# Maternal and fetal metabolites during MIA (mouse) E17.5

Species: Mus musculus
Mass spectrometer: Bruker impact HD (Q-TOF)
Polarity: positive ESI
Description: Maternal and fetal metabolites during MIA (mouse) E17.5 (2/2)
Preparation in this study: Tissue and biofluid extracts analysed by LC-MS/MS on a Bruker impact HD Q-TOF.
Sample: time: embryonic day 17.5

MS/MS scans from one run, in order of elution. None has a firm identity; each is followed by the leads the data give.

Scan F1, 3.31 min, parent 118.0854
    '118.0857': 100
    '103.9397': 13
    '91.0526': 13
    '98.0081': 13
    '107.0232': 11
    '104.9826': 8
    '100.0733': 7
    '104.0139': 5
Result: Ion formula probably C5H12NO2+. This scan alone may not settle the call.

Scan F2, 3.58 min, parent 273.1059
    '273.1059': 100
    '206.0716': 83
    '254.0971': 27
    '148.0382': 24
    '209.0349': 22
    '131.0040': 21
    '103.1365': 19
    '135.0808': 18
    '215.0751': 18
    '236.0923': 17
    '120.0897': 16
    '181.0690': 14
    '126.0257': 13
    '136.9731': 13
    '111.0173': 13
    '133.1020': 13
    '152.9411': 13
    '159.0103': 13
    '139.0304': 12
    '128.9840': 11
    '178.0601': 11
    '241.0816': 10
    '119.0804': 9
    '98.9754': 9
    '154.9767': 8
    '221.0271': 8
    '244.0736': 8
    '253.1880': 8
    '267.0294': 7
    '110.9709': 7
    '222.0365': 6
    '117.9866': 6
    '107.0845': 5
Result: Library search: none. No formula scored well. Small ions: 133.1020 C10H13+, 119.0804 C4H11N2O2+.

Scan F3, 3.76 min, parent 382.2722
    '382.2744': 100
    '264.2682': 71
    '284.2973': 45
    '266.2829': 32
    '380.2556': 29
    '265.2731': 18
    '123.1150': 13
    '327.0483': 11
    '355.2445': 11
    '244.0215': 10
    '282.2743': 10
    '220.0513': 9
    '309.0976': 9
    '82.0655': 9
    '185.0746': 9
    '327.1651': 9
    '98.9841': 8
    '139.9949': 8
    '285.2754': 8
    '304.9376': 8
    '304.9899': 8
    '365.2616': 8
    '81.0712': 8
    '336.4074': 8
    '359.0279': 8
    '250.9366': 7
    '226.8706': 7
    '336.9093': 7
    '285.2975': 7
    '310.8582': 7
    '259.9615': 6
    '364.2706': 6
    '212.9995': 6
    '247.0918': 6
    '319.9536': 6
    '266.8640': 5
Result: Ion formula probably C18H41NO5P+.

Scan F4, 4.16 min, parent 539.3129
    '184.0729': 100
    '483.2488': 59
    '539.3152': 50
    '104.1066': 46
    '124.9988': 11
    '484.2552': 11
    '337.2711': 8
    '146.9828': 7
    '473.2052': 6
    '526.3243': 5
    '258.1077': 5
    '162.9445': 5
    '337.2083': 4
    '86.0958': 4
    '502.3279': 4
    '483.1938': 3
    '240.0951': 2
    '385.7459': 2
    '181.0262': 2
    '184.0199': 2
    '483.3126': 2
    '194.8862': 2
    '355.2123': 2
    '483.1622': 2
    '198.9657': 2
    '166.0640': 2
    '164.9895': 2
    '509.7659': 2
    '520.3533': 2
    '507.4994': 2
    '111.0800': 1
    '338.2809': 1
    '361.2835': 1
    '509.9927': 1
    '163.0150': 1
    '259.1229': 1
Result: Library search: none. No formula scored well. Losses from the precursor: C4H8 to 483.2488. Small ions: 104.1066 C5H14NO+. Commonly read as 104.1066 (choline), though other structures fit.

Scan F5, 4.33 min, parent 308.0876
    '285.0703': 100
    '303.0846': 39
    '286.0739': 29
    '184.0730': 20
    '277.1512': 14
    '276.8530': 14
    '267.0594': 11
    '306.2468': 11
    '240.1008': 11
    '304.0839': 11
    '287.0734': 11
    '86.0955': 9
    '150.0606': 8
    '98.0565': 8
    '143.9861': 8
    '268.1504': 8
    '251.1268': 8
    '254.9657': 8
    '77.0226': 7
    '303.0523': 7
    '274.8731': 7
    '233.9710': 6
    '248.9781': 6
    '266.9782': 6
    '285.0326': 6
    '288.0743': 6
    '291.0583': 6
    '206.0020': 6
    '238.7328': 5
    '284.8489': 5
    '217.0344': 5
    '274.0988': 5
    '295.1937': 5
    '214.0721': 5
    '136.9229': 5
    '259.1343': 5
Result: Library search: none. No formula scored well. Small ions: 86.0955 C5H12N+, 77.0226 C2H5O3+.

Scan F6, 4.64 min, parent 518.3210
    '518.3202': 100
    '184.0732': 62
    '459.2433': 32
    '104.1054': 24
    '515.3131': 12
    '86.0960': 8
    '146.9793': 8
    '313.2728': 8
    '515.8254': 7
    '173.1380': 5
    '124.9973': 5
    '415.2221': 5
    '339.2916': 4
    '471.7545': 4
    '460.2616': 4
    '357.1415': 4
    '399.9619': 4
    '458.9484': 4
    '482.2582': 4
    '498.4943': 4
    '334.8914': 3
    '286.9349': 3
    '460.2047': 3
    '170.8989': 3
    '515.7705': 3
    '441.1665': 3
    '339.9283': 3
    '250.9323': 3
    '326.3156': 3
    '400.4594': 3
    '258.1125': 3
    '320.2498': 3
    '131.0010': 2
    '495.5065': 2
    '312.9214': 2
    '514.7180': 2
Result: Composition C24H50NNaO7P+; not identified further. Another ion of the same compound would help confirm this.

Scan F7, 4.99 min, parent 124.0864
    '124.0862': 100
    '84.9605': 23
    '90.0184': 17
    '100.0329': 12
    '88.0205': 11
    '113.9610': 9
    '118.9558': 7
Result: Ion formula probably C6H10N3+. This scan alone may not settle the call.

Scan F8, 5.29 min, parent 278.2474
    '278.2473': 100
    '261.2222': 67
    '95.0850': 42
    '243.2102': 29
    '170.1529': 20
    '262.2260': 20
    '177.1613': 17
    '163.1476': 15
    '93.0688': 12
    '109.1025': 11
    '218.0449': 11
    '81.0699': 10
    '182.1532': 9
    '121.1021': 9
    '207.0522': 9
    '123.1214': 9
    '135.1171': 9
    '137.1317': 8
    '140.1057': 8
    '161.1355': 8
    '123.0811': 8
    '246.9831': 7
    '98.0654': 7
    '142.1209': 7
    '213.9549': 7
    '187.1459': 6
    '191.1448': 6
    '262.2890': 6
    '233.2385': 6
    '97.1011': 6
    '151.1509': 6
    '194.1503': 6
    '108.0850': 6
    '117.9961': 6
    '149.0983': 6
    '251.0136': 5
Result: Probably FA 18:3 amide, C18H31NO, as [M+H]+. Estimated probability 0.70.
Assigned peaks: 81.0699 C6H9+; 93.0688 C7H9+; 95.0850 C7H11+; 97.1011 C7H13+; 109.1025 C8H13+; 121.1021 C9H13+; 123.0811 C8H11O+; 135.1171 C10H15+; 137.1317 C10H17+; 140.1057 C8H14NO+; 163.1476 C12H19+; 170.1529 C10H20NO+; 182.1532 C11H20NO+; 243.2102 C18H27+; 261.2222 C18H29O+; 278.2473 precursor

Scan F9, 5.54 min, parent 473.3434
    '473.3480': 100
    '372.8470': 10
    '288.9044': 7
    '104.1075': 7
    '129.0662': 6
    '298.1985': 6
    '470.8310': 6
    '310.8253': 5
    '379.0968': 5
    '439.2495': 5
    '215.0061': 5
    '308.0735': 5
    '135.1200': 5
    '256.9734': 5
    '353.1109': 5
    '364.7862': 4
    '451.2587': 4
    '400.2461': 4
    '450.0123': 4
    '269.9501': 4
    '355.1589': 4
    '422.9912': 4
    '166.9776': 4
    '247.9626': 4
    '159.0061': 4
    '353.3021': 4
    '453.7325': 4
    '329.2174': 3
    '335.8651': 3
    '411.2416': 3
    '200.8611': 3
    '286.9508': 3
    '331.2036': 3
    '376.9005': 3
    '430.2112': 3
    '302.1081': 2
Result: Ion formula probably C24H50NaO7+. Another ion of the same compound would help confirm this.

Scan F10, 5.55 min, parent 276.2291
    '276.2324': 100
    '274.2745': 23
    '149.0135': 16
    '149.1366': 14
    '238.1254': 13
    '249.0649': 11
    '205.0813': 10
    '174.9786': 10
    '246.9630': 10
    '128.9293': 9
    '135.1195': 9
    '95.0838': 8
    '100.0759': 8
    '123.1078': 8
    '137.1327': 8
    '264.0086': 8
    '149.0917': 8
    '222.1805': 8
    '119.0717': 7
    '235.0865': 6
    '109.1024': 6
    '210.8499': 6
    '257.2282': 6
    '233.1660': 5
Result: Composition C16H31NNaO+; not identified further. Another ion of the same compound would help confirm this.

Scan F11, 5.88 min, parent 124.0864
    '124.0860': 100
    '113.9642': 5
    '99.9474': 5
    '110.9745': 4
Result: Ion formula probably C6H10N3+.

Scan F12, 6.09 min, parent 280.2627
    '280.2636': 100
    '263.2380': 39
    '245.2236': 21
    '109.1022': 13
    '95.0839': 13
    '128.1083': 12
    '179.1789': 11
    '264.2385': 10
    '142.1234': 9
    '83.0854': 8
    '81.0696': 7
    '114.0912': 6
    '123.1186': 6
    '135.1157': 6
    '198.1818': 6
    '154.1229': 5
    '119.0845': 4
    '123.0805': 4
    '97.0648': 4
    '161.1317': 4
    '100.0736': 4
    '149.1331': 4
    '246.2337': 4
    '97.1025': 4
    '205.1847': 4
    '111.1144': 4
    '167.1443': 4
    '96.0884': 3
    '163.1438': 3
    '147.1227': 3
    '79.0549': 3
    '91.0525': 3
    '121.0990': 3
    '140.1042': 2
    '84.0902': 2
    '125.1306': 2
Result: Tentatively the lipid FA 18:2 amide (C18H33NO, [M+H]+). Estimated probability 0.69.
Assigned peaks: 79.0549 C6H7+; 81.0696 C6H9+; 83.0854 C6H11+; 97.0648 C6H9O+; 97.1025 C7H13+; 109.1022 C8H13+; 114.0912 C6H12NO+; 119.0845 C9H11+; 123.0805 C8H11O+; 128.1083 C7H14NO+; 135.1157 C10H15+; 142.1234 C8H16NO+; 149.1331 C11H17+; 154.1229 C9H16NO+; 167.1443 C11H19O+; 179.1789 C13H23+; 263.2380 C18H31O+; 280.2636 precursor

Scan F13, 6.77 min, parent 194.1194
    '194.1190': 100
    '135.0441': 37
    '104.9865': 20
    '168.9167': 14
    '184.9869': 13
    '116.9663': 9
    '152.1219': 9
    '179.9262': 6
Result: Ion formula probably C11H16NO2+. This scan alone may not settle the call.

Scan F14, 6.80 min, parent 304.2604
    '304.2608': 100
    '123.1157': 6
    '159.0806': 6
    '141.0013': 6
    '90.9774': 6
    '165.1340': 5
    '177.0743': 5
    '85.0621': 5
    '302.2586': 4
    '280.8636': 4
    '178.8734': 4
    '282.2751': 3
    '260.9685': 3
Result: Composition C18H35NNaO+; not identified further. Another ion of the same compound would help confirm this.

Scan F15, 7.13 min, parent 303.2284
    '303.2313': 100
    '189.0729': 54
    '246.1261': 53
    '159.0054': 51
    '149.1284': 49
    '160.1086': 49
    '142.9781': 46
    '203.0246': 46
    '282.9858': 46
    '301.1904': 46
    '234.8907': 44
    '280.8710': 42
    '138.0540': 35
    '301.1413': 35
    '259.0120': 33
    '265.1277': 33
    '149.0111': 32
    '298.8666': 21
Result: Composition C18H32NaO2+; not identified further. Another ion of the same compound would help confirm this. Much of the strong signal is not assigned to this ion.
